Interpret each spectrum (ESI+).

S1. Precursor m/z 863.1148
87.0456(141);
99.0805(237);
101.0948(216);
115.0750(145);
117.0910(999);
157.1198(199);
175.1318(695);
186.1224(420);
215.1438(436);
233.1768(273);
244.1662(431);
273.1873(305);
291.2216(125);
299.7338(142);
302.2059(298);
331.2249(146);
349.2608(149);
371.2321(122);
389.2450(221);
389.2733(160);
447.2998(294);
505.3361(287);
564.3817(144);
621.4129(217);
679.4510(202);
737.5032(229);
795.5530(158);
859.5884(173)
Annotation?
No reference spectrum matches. No formula scored well. Small ions: 117.0910 C6H13O2+, 115.0750 C6H11O2+, 99.0805 C6H11O+. Observed at 9.1 min.

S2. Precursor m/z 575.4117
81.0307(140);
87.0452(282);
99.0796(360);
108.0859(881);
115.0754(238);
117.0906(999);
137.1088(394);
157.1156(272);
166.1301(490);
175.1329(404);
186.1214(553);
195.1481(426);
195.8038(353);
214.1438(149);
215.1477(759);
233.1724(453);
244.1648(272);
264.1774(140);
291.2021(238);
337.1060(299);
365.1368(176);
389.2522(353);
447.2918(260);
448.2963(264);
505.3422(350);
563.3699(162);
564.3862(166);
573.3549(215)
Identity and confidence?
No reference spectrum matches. No formula scored well. Small ions: 117.0906 C6H13O2+, 115.0754 C6H11O2+. Observed at 9.1 min.

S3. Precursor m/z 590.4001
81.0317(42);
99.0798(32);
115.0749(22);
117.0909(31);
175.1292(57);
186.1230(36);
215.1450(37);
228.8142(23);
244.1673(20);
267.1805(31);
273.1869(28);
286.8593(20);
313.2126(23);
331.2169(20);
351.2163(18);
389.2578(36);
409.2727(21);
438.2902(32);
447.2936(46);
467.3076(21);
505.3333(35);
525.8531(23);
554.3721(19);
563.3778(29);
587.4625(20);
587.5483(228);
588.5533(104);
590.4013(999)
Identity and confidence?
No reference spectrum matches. No formula scored well. Small ions: 117.0909 C6H13O2+, 115.0749 C6H11O2+, 99.0798 C6H11O+. Observed at 9.2 min.

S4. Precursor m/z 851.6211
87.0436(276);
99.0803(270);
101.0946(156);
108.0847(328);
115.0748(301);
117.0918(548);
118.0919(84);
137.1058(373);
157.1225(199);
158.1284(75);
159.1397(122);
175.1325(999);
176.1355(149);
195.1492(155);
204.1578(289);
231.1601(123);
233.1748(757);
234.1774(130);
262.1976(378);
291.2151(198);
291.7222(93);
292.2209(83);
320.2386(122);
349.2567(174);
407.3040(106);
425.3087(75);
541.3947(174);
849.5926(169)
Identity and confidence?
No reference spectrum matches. No formula scored well. Small ions: 157.1225 C9H17O2+, 115.0748 C6H11O2+, 99.0803 C6H11O+, 87.0436 C4H7O2+. Observed at 9.1 min.

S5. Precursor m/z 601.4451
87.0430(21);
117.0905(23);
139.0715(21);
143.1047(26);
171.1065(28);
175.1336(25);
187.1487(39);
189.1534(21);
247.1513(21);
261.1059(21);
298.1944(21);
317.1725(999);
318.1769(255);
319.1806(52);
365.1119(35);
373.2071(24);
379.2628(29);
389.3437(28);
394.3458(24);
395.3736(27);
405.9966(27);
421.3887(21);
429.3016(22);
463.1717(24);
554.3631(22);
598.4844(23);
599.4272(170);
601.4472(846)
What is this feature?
Ion formula probably C37H61O6+. This scan alone may not settle the call. Observed at 9.1 min.

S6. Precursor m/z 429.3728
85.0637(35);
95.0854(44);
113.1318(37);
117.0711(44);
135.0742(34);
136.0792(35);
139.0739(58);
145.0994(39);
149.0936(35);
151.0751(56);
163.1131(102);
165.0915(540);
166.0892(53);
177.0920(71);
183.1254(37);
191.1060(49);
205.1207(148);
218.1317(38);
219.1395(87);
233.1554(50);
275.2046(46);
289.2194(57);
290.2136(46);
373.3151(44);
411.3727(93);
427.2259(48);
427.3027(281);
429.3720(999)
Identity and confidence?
Ion formula probably C29H49O2+. Observed at 9.1 min.

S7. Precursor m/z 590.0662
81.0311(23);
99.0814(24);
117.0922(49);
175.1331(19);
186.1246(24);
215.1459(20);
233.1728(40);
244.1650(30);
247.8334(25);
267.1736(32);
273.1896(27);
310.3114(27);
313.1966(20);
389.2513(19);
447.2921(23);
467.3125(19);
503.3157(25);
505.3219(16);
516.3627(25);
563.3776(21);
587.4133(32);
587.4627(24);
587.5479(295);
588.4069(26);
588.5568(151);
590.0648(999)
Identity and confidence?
Likely inorganic or metal-containing ion. Observed at 9.1 min.

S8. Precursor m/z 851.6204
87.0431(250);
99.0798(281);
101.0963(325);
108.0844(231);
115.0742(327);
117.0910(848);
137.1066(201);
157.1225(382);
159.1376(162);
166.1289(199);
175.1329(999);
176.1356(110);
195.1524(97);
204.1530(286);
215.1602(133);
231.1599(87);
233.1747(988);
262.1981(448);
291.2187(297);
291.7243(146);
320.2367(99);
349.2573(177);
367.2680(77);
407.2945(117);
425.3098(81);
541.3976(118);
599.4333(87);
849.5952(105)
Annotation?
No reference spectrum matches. No formula scored well. Small ions: 159.1376 C9H19O2+, 157.1225 C9H17O2+, 137.1066 C8H13N2+, 117.0910 C6H13O2+, 101.0963 C6H13O+, 99.0798 C6H11O+. Observed at 9.1 min.

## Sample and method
Organism: Homo sapiens
Acquired on: maXis
Run details: material: feces
Study: Danone fermentation study
Tags: fecal, fermentation, fermented foods
